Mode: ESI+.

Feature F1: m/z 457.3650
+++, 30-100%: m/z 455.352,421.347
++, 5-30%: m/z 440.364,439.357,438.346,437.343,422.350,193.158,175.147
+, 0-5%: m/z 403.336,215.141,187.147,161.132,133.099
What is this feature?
Best ion formula, uncertain: C30H49O3+. A better scan would help confirm this. RT = 458 s

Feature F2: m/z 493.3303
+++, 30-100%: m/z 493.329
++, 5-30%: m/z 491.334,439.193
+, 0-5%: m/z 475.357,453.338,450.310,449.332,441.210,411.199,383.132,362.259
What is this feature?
Best ion formula, uncertain: C30H46NaO4+. Another ion of the same compound would help confirm this. RT = 456 s

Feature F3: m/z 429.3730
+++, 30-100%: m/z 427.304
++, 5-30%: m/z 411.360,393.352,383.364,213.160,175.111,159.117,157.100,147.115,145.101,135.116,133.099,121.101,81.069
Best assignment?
The ion is C29H49O2+. (p = 0.97). RT = 439 s.
Annotated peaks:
- m/z 81.069 C6H9+
- m/z 121.101 C9H13+
- m/z 135.116 C10H15+
- m/z 145.101 C11H13+
- m/z 147.115 C11H15+
- m/z 157.100 C12H13+
- m/z 159.117 C12H15+
- m/z 175.111 C12H15O+
- m/z 383.364 C28H47+ (CH2O2 lost)
- m/z 393.352 C29H45+ (2 H2O lost)
- m/z 411.360 C29H47O+ (H2O lost)

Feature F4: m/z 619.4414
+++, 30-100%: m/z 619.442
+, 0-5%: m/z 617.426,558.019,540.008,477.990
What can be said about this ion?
Best ion formula, uncertain: C31H64NaO10+. Another ion of the same compound would help confirm this. RT = 409 s

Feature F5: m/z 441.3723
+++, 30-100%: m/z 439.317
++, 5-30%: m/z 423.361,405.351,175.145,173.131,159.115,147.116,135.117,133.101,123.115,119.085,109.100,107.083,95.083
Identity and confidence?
The ion is C30H49O2+. Likely class: Prenol lipids. (p = 0.99). RT = 479 s.
Annotated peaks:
- m/z 109.100 C8H13+
- m/z 119.085 C9H11+
- m/z 133.101 C10H13+
- m/z 135.117 C10H15+
- m/z 147.116 C11H15+
- m/z 159.115 C12H15+
- m/z 173.131 C13H17+
- m/z 405.351 C30H45+ (2 H2O lost)
- m/z 423.361 C30H47O+ (H2O lost)
Chance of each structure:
- Protopanaxatriol, CC(C)=CCCC(C)(O)C1CCC2(C)C1C(O)CC1C3(C)CCC(O)C(C)(C)C3C(O)CC12C as [M+H-2H2O]+, p=7%
- 22-Hydoxy-2-hopen-1-one, CC(C)(O)C1CCC2(C)C1CCC1(C)C2CCC2C3(C)C(=O)C=CC(C)(C)C3CCC21C as [M+H]+, p=3%
- something else, p=90%

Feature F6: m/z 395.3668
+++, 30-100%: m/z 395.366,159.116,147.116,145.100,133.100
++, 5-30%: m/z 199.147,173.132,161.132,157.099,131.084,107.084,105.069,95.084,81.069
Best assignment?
Best ion formula, uncertain: C29H47+. Likely class: Steroids and steroid derivatives. (p = 0.88). RT = 534 s.
Annotated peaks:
- m/z 81.069 C6H9+
- m/z 95.084 C7H11+
- m/z 105.069 C8H9+
- m/z 107.084 C8H11+
- m/z 131.084 C10H11+
- m/z 133.100 C10H13+
- m/z 145.100 C11H13+
- m/z 147.116 C11H15+
- m/z 159.116 C12H15+
- m/z 161.132 C12H17+
- m/z 173.132 C13H17+
- m/z 199.147 C15H19+
- m/z 395.366 C29H47+ precursor
Chance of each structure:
- Ikshusterol, CCC(CCC(C)C1CCC2C3C(O)C=C4CC(O)CCC4(C)C3CCC12C)C(C)C as [M+H-2H2O]+, p=19%
- Stigmast-4-ene-3,6-diol, CCC(CCC(C)C1CCC2C3CC(O)C4=CC(O)CCC4(C)C3CCC12C)C(C)C as [M+H-2H2O]+, p=4%
- CCC(CCC(C)C1CCC2C3C=CC4=CC=CCC4(C)C3CCC12C)C(C)C as [M+H]+, p=4%
- something else, p=73%

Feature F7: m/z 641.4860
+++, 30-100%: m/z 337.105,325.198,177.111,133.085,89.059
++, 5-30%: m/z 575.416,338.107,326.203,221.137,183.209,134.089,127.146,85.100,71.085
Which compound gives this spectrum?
The ion is C33H69O11+. Likely class: Organooxygen compounds. (p = 0.92). RT = 420 s.
Annotated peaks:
- m/z 71.085 C5H11+
- m/z 85.100 C6H13+
- m/z 89.059 C4H9O2+
- m/z 127.146 C9H19+
- m/z 133.085 C6H13O3+
- m/z 177.111 C8H17O4+
- m/z 183.209 C13H27+
- m/z 221.137 C10H21O5+
- m/z 575.416 C31H59O9+ (C2H10O2 lost)

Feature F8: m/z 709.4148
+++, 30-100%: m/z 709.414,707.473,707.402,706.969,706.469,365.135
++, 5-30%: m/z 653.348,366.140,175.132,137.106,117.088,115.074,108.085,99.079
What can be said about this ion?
Neutral losses: C4H8 to 653.348. RT = 539 s

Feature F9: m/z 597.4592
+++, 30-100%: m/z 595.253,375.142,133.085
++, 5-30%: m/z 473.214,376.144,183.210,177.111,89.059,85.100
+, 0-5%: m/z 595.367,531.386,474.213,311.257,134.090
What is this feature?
Best ion formula, uncertain: C31H65O10+. A better scan would help confirm this. Much of the strong signal is not assigned to this ion. RT = 428 s

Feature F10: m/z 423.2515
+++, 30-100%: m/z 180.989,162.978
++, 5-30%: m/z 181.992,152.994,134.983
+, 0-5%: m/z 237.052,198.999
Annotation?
Tentatively dibutyl 2-dibutoxyphosphorylbutanedioate, CCCCOC(=O)CC(C(=O)OCCCC)P(=O)(OCCCC)OCCCC (C20H39O7P, [M+H]+). Likely class: Organic phosphonic acids and derivatives. (p = 0.64). RT = 423 s.
Annotated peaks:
- m/z 134.983 C3H4O4P+
- m/z 152.994 C3H6O5P+
- m/z 162.978 C4H4O5P+
- m/z 180.989 C4H6O6P+
- m/z 198.999 C4H8O7P+
- m/z 237.052 C8H14O6P+
Chance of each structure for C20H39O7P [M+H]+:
- dibutyl 2-dibutoxyphosphorylbutanedioate, CCCCOC(=O)CC(C(=O)OCCCC)P(=O)(OCCCC)OCCCC, p=64%
- something else, p=36%

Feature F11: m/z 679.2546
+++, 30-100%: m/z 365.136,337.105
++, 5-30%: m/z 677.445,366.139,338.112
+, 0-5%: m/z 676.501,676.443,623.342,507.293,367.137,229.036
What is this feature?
Ranked ion formulas (unconfirmed): C40H39O10+ 0.17. RT = 511 s

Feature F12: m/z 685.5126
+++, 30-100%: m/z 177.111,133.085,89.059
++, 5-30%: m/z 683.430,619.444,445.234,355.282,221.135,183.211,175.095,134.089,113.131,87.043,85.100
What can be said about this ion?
Ion C35H73O12+, likely [M+H]+ of C35H72O12; structure open. (p = 0.88). RT = 425 s.
Annotated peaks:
- m/z 85.100 C6H13+
- m/z 87.043 C4H7O2+
- m/z 89.059 C4H9O2+
- m/z 113.131 C8H17+
- m/z 133.085 C6H13O3+
- m/z 175.095 C8H15O4+
- m/z 177.111 C8H17O4+
- m/z 183.211 C13H27+
- m/z 355.282 C21H39O4+
- m/z 619.444 C33H63O10+ (C2H10O2 lost)
Chance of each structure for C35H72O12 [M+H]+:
- CCCCCCCCCCCCCOCCOCCOCCOCCOCCOCCOCCOCCOCCOCCOCCO, p=42%
- CC(C)CCCCCCCCCCOCCOCCOCCOCCOCCOCCOCCOCCOCCOCCOCCO, p=5%
- something else, p=53%

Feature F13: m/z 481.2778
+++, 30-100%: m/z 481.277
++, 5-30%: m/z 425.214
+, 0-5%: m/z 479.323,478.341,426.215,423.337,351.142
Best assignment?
Ion C24H42NaO8+, likely [M+Na]+ of C24H42O8; structure open. Another ion of the same compound would help confirm this. (p = 0.90). RT = 469 s.
Annotated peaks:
- m/z 351.142 C16H24NaO7+
- m/z 425.214 C20H34NaO8+ (C4H8 lost)
- m/z 481.277 C24H42NaO8+ precursor

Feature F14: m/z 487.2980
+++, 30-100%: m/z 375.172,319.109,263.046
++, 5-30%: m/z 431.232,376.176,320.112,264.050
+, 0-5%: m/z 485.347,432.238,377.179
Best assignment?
Tentatively CC(C)(C)c1cc2c(c(C(C)(C)C)c1)OP(=O)(O)Oc1c(cc(C(C)(C)C)cc1C(C)(C)C)C2 (C29H43O4P, [M+H]+). Likely class: Organic phosphoric acids and derivatives. (p = 0.58). RT = 443 s.
Annotated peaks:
- m/z 263.046 C13H12O4P+
- m/z 319.109 C17H20O4P+
- m/z 375.172 C21H28O4P+
- m/z 431.232 C25H36O4P+ (C4H8 lost)
Chance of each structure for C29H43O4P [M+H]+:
- CC(C)(C)c1cc2c(c(C(C)(C)C)c1)OP(=O)(O)Oc1c(cc(C(C)(C)C)cc1C(C)(C)C)C2, p=58%
- something else, p=42%

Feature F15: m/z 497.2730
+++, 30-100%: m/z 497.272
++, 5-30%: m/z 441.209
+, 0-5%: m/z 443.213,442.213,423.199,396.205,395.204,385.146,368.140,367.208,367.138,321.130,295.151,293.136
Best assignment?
Ion C24H42NaO9+, likely [M+Na]+ of C24H42O9; structure open. Another ion of the same compound would help confirm this. (p = 0.89). RT = 436 s.
Annotated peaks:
- m/z 293.136 C14H22NaO5+
- m/z 295.151 C14H24NaO5+
- m/z 321.130 C15H22NaO6+
- m/z 367.138 C16H24NaO8+
- m/z 385.146 C16H26NaO9+
- m/z 423.199 C20H32NaO8+ (C4H10O lost)
- m/z 441.209 C20H34NaO9+ (C4H8 lost)
- m/z 497.272 C24H42NaO9+ precursor

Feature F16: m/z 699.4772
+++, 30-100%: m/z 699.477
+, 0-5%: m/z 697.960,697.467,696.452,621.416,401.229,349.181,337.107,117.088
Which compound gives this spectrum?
Best ion formula, uncertain: C40H68NaO8+. A better scan would help confirm this. RT = 515 s

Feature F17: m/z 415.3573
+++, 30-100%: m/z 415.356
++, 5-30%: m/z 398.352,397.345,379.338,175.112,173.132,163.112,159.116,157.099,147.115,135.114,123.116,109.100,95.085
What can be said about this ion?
Ion C28H47O2+, likely [M+H]+ of C28H46O2; structure open. (p = 0.80). RT = 528 s.
Annotated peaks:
- m/z 95.085 C7H11+
- m/z 109.100 C8H13+
- m/z 123.116 C9H15+
- m/z 159.116 C12H15+
- m/z 163.112 C11H15O+
- m/z 173.132 C13H17+
- m/z 175.112 C12H15O+
- m/z 379.338 C28H43+ (2 H2O lost)
- m/z 397.345 C28H45O+ (H2O lost)
- m/z 415.356 C28H47O2+ precursor
Chance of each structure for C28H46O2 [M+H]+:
- CC(C)C(C)CCC(C)C1CCC2C3C(C=O)=C4CC(O)CCC4(C)C3CCC12C, p=17%
- 7-Ketocampesterol, CC(C)C(C)CCC(C)C1CCC2C3C(=O)C=C4CC(O)CCC4(C)C3CCC12C, p=12%
- CCC(CCCC1CCC2C3C(=O)C=C4CC(O)CCC4(C)C3CCC12C)C(C)C, p=3%
- something else, p=68%

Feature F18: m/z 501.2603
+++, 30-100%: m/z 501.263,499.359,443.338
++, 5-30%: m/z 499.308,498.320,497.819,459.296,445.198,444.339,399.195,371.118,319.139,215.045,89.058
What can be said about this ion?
Neutral losses: C4H8 to 445.198. Fragments with one fitting formula: 89.058 C4H9O2+. RT = 421 s

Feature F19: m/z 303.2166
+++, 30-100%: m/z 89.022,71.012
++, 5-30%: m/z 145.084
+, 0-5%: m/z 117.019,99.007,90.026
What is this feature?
Tentatively dibutyl 2-butoxybutanedioate, CCCCOC(=O)CC(OCCCC)C(=O)OCCCC (C16H30O5, [M+H]+). (p = 0.59). RT = 422 s.
Annotated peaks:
- m/z 71.012 C3H3O2+
- m/z 89.022 C3H5O3+
Chance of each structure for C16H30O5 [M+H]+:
- dibutyl 2-butoxybutanedioate, CCCCOC(=O)CC(OCCCC)C(=O)OCCCC, p=59%
- bis(2-methylpropyl) 2-(2-methylpropoxy)butanedioate, CC(C)COC(=O)CC(OCC(C)C)C(=O)OCC(C)C, p=9%
- something else, p=32%

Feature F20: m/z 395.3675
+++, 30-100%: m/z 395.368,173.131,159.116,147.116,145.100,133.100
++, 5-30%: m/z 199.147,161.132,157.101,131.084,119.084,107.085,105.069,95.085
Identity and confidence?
Best ion formula, uncertain: C29H47+. Likely class: Steroids and steroid derivatives. (p = 0.88). RT = 438 s.
Annotated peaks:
- m/z 95.085 C7H11+
- m/z 105.069 C8H9+
- m/z 107.085 C8H11+
- m/z 119.084 C9H11+
- m/z 131.084 C10H11+
- m/z 133.100 C10H13+
- m/z 145.100 C11H13+
- m/z 147.116 C11H15+
- m/z 157.101 C12H13+
- m/z 159.116 C12H15+
- m/z 161.132 C12H17+
- m/z 173.131 C13H17+
- m/z 199.147 C15H19+
- m/z 395.368 C29H47+ precursor
Chance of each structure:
- Ikshusterol, CCC(CCC(C)C1CCC2C3C(O)C=C4CC(O)CCC4(C)C3CCC12C)C(C)C as [M+H-2H2O]+, p=19%
- Stigmast-4-ene-3,6-diol, CCC(CCC(C)C1CCC2C3CC(O)C4=CC(O)CCC4(C)C3CCC12C)C(C)C as [M+H-2H2O]+, p=4%
- CCC(CCC(C)C1CCC2C3C=CC4=CC=CCC4(C)C3CCC12C)C(C)C as [M+H]+, p=4%
- something else, p=73%

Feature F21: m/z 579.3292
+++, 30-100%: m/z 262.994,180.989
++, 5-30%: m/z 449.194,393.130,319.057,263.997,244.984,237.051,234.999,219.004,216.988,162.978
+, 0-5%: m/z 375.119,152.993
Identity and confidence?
Best ion formula, uncertain: C28H52O10P+. (p = 0.67). RT = 467 s.
Annotated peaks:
- m/z 152.993 C3H6O5P+
- m/z 162.978 C4H4O5P+
- m/z 180.989 C4H6O6P+
- m/z 216.988 C7H6O6P+
- m/z 219.004 C7H8O6P+
- m/z 234.999 C7H8O7P+
- m/z 237.051 C8H14O6P+
- m/z 244.984 C8H6O7P+
- m/z 262.994 C8H8O8P+
- m/z 393.130 C16H26O9P+
- m/z 449.194 C20H34O9P+

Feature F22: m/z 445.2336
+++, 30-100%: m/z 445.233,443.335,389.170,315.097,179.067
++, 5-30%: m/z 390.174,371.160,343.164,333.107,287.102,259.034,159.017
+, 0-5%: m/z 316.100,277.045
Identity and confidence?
Best ion formula, uncertain: C20H39NaO7P+. (p = 0.90). RT = 423 s.
Annotated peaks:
- m/z 159.017 C4H9NaO3P+
- m/z 179.067 C8H12NaO3+
- m/z 259.034 C8H13NaO6P+
- m/z 277.045 C8H15NaO7P+
- m/z 287.102 C11H21NaO5P+
- m/z 315.097 C12H21NaO6P+
- m/z 333.107 C12H23NaO7P+
- m/z 371.160 C16H29NaO6P+ (C4H10O lost)
- m/z 389.170 C16H31NaO7P+ (C4H8 lost)
- m/z 445.233 C20H39NaO7P+ precursor

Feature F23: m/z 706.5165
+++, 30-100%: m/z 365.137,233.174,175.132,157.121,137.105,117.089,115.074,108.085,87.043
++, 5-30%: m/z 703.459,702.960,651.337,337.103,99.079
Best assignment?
Fragments with one fitting formula: 87.043 C4H7O2+. RT = 535 s

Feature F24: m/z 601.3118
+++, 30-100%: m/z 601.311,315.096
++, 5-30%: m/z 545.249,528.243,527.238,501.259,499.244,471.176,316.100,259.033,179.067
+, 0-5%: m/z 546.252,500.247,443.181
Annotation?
Ion C28H51NaO10P+, likely [M+Na]+ of C28H51O10P; structure open. (p = 0.85). RT = 467 s.
Annotated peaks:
- m/z 179.067 C8H12NaO3+
- m/z 443.181 C19H33NaO8P+
- m/z 471.176 C20H33NaO9P+
- m/z 527.238 C24H41NaO9P+ (C4H10O lost)
- m/z 545.249 C24H43NaO10P+ (C4H8 lost)
- m/z 601.311 C28H51NaO10P+ precursor

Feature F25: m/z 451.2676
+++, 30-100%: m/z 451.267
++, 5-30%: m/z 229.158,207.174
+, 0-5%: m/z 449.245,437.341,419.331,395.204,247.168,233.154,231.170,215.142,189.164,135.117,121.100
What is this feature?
Neutral losses: C4H8 to 395.204. RT = 431 s

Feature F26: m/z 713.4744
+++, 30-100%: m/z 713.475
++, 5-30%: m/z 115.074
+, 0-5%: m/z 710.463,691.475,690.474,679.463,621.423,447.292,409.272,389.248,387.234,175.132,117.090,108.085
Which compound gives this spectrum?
Unknown. RT = 541 s

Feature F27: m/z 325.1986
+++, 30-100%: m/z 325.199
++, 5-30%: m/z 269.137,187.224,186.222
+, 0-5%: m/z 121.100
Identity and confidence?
The ion is C16H30NaO5+. Another ion of the same compound would help confirm this. RT = 424 s

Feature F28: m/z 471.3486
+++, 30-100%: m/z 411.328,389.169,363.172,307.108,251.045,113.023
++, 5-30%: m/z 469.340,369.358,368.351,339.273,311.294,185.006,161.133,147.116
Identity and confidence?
Best ion formula, uncertain: C30H47O4+. A better scan would help confirm this. RT = 457 s

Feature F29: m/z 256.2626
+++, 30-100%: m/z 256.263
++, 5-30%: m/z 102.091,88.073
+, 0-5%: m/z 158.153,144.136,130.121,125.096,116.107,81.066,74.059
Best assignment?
Likely amylamine-C11:0, CCCCCCCCCCC(=O)NCCCCC or a close isomer (C16H33NO, [M+H]+). (p = 0.74). RT = 441 s.
Annotated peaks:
- m/z 74.059 C3H8NO+
- m/z 102.091 C5H12NO+
- m/z 116.107 C6H14NO+
- m/z 125.096 C8H13O+
- m/z 130.121 C7H16NO+
- m/z 158.153 C9H20NO+ (C7H14 lost)
- m/z 256.263 C16H34NO+ precursor

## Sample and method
Organism or sample type: Homo sapiens
Acquired on: maXis
Study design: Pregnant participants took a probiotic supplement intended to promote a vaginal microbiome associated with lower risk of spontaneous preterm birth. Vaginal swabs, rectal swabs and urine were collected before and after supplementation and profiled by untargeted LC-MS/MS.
Run details: material: rectal swab; treatment: after probiotic supplement; method: C18 RP-UHPLC, positive, Bruker maXis Impact; clinical group: pregnant
Title: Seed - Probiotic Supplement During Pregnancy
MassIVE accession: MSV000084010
